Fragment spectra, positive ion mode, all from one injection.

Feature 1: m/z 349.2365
* [81.0697, 56] = C6H9+
* [85.0646, 23] = C5H9O+
* [95.0490, 26] = C6H7O+
* [95.0853, 35] = C7H11+
* [109.1010, 34] = C8H13+
* [123.0438, 43] = C7H7O2+
* [141.0544, 32] = C7H9O3+
* [203.1062, 40] = C13H15O2+
* [208.1329, 61]
* [209.1896, 33] = C14H25O+
* [221.1165, 53] = C13H17O3+
* [313.2155, 31] = C21H29O2+ loss of 2 H2O
* [331.2258, 37] = C21H31O3+ loss of H2O
* [349.2364, 100] = C21H33O4+ (precursor)
Assignment: Ion C21H33O4+, likely [M+H]+ of C21H32O4; structure open. tR 4.8 min.

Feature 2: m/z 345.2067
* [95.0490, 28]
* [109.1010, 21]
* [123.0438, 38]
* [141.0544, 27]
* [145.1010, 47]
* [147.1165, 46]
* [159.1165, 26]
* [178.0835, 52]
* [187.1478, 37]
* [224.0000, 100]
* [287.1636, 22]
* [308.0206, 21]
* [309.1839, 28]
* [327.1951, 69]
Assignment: Fragments with one fitting formula: 159.1165 C12H15+, 147.1165 C11H15+, 145.1010 C11H13+, 141.0544 C7H9O3+, 123.0438 C7H7O2+, 109.1010 C8H13+, 95.0490 C6H7O+. tR 4.9 min.

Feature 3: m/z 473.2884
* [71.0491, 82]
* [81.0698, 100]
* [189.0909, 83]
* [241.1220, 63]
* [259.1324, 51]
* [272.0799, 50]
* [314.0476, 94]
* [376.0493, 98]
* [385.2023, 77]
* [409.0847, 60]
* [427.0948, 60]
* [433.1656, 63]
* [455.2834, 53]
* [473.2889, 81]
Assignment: Fragments with one fitting formula: 81.0698 C6H9+, 71.0491 C4H7O+. tR 4.7 min.

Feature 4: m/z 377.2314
* [109.1009, 54] = C8H13+
* [119.0853, 44] = C9H11+
* [123.0437, 41] = C7H7O2+
* [145.1009, 61] = C11H13+
* [147.1164, 39] = C11H15+
* [187.1477, 53] = C14H19+
* [299.1996, 38] = C20H27O2+ loss of C2H6O3
* [309.1839, 40] = C21H25O2+ loss of CH8O3
* [327.1943, 57] = C21H27O3+ loss of CH6O2
* [336.0028, 100]
* [336.0500, 44]
* [341.2101, 80] = C22H29O3+ loss of 2 H2O
* [359.2209, 63] = C22H31O4+ loss of H2O
* [377.2304, 92] = C22H33O5+ (precursor)
Assignment: The ion is C22H33O5+. tR 4.9 min.

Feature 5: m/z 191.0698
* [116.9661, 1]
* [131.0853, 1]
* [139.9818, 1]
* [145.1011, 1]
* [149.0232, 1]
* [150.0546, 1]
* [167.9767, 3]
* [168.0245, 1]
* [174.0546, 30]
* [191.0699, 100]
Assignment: The ion is C11H11O3+. This scan alone may not settle the call. tR 4.9 min.

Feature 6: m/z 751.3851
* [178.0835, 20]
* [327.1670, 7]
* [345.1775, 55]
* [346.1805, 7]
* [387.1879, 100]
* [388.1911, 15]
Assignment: Tentative formulas, best first: C34H59N2O16+ (score 0.09, explains 97%). tR 4.8 min.

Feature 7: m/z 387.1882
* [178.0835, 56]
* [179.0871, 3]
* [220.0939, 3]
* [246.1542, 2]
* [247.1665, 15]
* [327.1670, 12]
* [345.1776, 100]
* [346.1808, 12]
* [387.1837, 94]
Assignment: Neutral losses: C2H2O to 345.1776, C2H4O2 to 327.1670. tR 4.7 min.

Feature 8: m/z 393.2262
* [95.0853, 32] = C7H11+
* [107.0853, 30] = C8H11+
* [123.0438, 37] = C7H7O2+
* [139.0387, 37] = C7H7O3+
* [149.0231, 43] = C8H5O3+
* [153.0544, 100] = C8H9O3+
* [325.1790, 48] = C21H25O3+ loss of CH8O3
* [336.0010, 39]
* [337.0062, 86]
* [343.1897, 39] = C21H27O4+ loss of CH6O2
* [346.0187, 67]
* [357.2052, 32] = C22H29O4+ loss of 2 H2O
* [375.2168, 47] = C22H31O5+ loss of H2O
* [393.2246, 91] = C22H33O6+ (precursor)
Assignment: Ion C22H33O6+, likely [M+H]+ of C22H32O6; structure open. tR 4.7 min.
Structure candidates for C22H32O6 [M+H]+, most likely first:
15% Epoxyphomalin C, C=C1C(O)C(O)C2(CC3C(C)=CCC4C(C)(C(=O)O)CCCC34C)OC2C1O
85% something else

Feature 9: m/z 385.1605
* [176.0680, 5]
* [178.0836, 34]
* [196.1331, 5]
* [203.1040, 20] = C11H16NaO2+
* [205.0469, 74] = C9H10NaO4+
* [206.0504, 4]
* [224.0002, 3]
* [245.1508, 6] = C14H22NaO2+
* [297.1456, 3]
* [325.0683, 3]
* [343.1620, 15]
* [345.0165, 7]
* [345.1777, 98]
* [385.1599, 100] = C20H26NaO6+ (precursor)
Assignment: Ion C20H26NaO6+, likely [M+Na]+ of C20H26O6; structure open. tR 5.0 min.

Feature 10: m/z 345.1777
* [178.0835, 48] = C8H13NNaO2+
* [179.0869, 2]
* [219.1104, 1]
* [224.0000, 4]
* [345.1775, 100] = C17H26N2NaO4+ (precursor)
Assignment: Best ion formula, uncertain: C17H26N2NaO4+. Another ion of the same compound would help confirm this. tR 5.0 min.

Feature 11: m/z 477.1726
* [71.0491, 9] = C4H7O+
* [85.0647, 9] = C5H9O+
* [113.0595, 7] = C6H9O2+
* [173.0958, 7] = C12H13O+
* [233.1167, 17] = C14H17O3+
* [245.0628, 51] = C8H14NaO7+
* [255.0988, 11] = C14H16NaO3+
* [379.0526, 7]
* [392.0657, 16]
* [435.1164, 7]
* [441.2570, 12]
* [459.2655, 10]
* [460.1286, 8]
* [477.1717, 100] = C22H30NaO10+ (precursor)
Assignment: Best ion formula, uncertain: C22H30NaO10+. tR 4.9 min.

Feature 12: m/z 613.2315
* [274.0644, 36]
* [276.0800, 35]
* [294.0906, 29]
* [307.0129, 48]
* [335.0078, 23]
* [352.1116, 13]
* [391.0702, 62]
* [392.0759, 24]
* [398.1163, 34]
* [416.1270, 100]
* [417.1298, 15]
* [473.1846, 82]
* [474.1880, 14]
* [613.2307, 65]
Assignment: Tentative formulas, best first: C30H37N4O8S+ (score 0.32, explains 100%). tR 4.8 min.

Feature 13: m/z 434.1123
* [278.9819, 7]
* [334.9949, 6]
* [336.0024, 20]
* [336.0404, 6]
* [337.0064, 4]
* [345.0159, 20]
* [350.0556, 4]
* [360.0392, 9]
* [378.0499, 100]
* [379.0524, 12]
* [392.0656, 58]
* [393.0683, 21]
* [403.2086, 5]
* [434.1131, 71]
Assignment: Neutral losses: C3H6 to 392.0656, C4H8 to 378.0499. tR 4.7 min.

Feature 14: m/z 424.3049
* [85.0647, 27] = C5H9O+
* [95.0490, 29] = C6H7O+
* [109.1010, 23] = C8H13+
* [121.1010, 26]
* [123.0438, 32] = C7H7O2+
* [155.0700, 26] = C8H11O3+
* [187.1477, 23] = C14H19+
* [189.1635, 39] = C14H21+
* [293.1893, 24] = C21H25O+
* [311.1996, 35] = C21H27O2+
* [343.2260, 84] = C22H31O3+ loss of C2H11NO2
* [361.2365, 100] = C22H33O4+ loss of C2H9NO
* [379.2467, 25] = C22H35O5+ loss of C2H7N
* [407.2568, 47]
Assignment: Ion C24H42NO5+, likely [M+NH4]+ of C24H38O5; structure open. tR 4.8 min.

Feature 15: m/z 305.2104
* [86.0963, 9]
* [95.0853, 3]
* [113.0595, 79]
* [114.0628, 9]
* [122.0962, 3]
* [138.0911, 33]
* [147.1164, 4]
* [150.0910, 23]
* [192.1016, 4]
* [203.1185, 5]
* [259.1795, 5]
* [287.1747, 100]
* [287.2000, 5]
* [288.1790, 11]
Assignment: The ion is C19H29O3+. This scan alone may not settle the call. tR 4.7 min.

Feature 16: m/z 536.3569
* [71.0491, 44] = C4H7O+
* [71.0855, 4]
* [83.0854, 20] = C6H11+
* [111.0802, 12] = C7H11O+
* [127.0752, 7] = C7H11O2+
* [129.0908, 19] = C7H13O2+
* [189.0907, 6] = C12H13O2+
* [217.1220, 6] = C14H17O2+
* [219.1376, 13] = C14H19O2+
* [329.2102, 8] = C21H29O3+
* [347.2208, 100] = C21H31O4+
* [348.2242, 12]
* [365.2312, 8] = C21H33O5+
* [491.2988, 6] = C28H43O7+ loss of C2H7N
Assignment: Best ion formula, uncertain: C30H50NO7+. tR 4.9 min.

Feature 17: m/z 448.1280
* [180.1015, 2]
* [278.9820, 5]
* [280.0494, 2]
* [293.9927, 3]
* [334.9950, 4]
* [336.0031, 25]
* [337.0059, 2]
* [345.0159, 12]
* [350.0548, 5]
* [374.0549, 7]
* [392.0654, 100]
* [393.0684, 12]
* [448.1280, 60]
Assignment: Reads as metal adduct ion. tR 4.8 min.

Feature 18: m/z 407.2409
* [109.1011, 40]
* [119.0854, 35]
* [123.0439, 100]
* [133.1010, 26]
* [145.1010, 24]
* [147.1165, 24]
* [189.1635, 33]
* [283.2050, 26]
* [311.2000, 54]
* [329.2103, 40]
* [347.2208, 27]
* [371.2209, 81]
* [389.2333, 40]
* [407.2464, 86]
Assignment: Neutral losses: 2 H2O to 371.2209, C2H4O2 to 347.2208. Tentative formulas, best first: C23H35O6+ (score 0.90, explains 94%). Assuming C23H35O6+: assigned ions: 371.2209 C23H31O4+, 347.2208 C21H31O4+, 329.2103 C21H29O3+, 311.2000 C21H27O2+, 283.2050 C20H27O+, 189.1635 C14H21+, 147.1165 C11H15+, 145.1010 C11H13+, 133.1010 C10H13+, 123.0439 C7H7O2+, 119.0854 C9H11+, 109.1011 C8H13+. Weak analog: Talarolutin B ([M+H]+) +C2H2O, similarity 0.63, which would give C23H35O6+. tR 4.9 min.

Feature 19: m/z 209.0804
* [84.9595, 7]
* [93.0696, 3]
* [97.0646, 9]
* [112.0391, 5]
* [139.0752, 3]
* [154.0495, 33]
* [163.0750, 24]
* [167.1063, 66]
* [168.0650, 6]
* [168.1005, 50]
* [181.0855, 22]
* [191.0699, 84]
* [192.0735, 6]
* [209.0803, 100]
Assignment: Ion C11H13O4+, likely [M+H]+ of C11H12O4; structure open. tR 4.8 min.

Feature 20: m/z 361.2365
* [121.1009, 16]
* [123.0438, 27] = C7H7O2+
* [141.0544, 15] = C7H9O3+
* [147.1165, 14] = C11H15+
* [154.0859, 47]
* [156.1016, 20]
* [187.1478, 13] = C14H19+
* [205.1584, 14] = C14H21O+
* [303.1692, 16]
* [309.1841, 14] = C21H25O2+ loss of CH8O2
* [321.1800, 100]
* [322.1832, 13]
* [327.1946, 31] = C21H27O3+ loss of CH6O
* [345.2049, 33] = C21H29O4+ loss of CH4
Assignment: Best ion formula, uncertain: C22H33O4+. tR 4.8 min.

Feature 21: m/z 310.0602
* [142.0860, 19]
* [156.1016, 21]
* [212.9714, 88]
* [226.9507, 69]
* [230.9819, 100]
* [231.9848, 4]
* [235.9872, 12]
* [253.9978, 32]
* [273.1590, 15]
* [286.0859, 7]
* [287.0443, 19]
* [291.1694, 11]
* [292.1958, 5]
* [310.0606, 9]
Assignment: Reads as inorganic or metal-containing ion. tR 4.7 min.

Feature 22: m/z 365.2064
* [138.0910, 4] = C8H12NO+
* [156.1016, 29] = C8H14NO2+
* [168.1014, 4]
* [198.1121, 5] = C10H16NO3+
* [287.1748, 18] = C17H23N2O2+ loss of C2H6O3
* [305.1852, 18] = C17H25N2O3+ loss of C2H4O2
* [323.1956, 100] = C17H27N2O4+ loss of C2H2O
* [324.1987, 11]
* [329.2103, 2]
* [347.2207, 2]
* [365.2027, 11] = C19H29N2O5+ (precursor)
Assignment: Best ion formula, uncertain: C19H29N2O5+. tR 4.7 min.

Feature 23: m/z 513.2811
* [317.1350, 2] = C16H22NaO5+
* [329.1715, 1]
* [387.2130, 31] = C21H32NaO5+
* [388.2166, 4]
* [443.2023, 1]
* [455.2387, 1]
* [513.2811, 100] = C28H42NaO7+ (precursor)
Assignment: Ion C28H42NaO7+, likely [M+Na]+ of C28H42O7; structure open. tR 4.7 min.

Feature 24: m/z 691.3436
* [177.0519, 16] = C8H10NaO3+
* [203.1039, 15] = C11H16NaO2+
* [357.1664, 100] = C19H26NaO5+
* [358.1696, 10]
Assignment: Ion C38H52NaO10+, likely [2M+Na]+ of C19H26O5; structure open. Another ion of the same compound would help confirm this. tR 4.8 min.

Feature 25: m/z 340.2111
* [71.0854, 10] = C5H11+
* [86.0963, 10] = C5H12N+
* [99.0802, 7] = C6H11O+
* [153.0907, 12] = C9H13O2+
* [154.0497, 7] = C7H8NO3+
* [168.0650, 6] = C8H10NO3+
* [180.1015, 5] = C10H14NO2+
* [198.1122, 42] = C10H16NO3+
* [224.1276, 37] = C12H18NO3+
* [226.1069, 13] = C11H16NO4+
* [242.9696, 9]
* [307.1645, 17]
* [308.1676, 9]
* [340.2110, 100] = C18H30NO5+ (precursor)
Assignment: Ion C18H30NO5+, likely [M+H]+ of C18H29NO5; structure open. tR 4.7 min.

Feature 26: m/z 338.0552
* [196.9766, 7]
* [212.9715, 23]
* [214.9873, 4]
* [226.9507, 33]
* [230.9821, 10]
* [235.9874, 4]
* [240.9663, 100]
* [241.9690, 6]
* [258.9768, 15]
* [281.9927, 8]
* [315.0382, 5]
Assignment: Reads as inorganic or metal-containing ion. tR 4.9 min.

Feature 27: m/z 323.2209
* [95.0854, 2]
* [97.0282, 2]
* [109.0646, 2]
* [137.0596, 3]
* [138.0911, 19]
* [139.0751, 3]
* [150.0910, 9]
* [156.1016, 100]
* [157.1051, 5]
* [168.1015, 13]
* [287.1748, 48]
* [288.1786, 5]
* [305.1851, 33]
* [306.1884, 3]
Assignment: The ion is C19H31O4+. This scan alone may not settle the call. Some main peaks are unassigned, so the spectrum may be mixed. tR 4.7 min.

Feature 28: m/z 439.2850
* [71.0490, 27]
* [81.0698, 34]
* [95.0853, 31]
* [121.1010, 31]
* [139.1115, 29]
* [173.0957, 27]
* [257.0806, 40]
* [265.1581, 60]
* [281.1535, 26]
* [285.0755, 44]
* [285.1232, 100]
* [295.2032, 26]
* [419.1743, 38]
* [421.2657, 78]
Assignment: Fragments with one fitting formula: 139.1115 C9H15O+, 95.0853 C7H11+, 81.0698 C6H9+, 71.0490 C4H7O+. tR 4.9 min.

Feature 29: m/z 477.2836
* [85.0646, 61] = C5H9O+
* [113.0595, 58] = C6H9O2+
* [281.1530, 62]
* [299.1635, 19] = C19H23O3+
* [309.1809, 37]
* [311.1997, 25] = C21H27O2+
* [392.0656, 42]
* [401.2305, 24] = C24H33O5+ loss of C3H8O2
* [404.0659, 19]
* [405.2404, 22] = C27H33O3+ loss of H8O4
* [423.2497, 42]
* [441.2590, 48]
* [459.2717, 100] = C27H39O6+ loss of H2O
* [477.2837, 75] = C27H41O7+ (precursor)
Assignment: Ion C27H41O7+, likely [M+H]+ of C27H40O7; structure open. tR 4.8 min.

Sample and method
Sample origin: Alternaria
Acquired on: Q Exactive
Material: fungal culture extract
Time: 3 weeks
Extract: ethyl acetate
Method: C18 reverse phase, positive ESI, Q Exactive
Study: Chemical and Genetic Fungal Diversity
MassIVE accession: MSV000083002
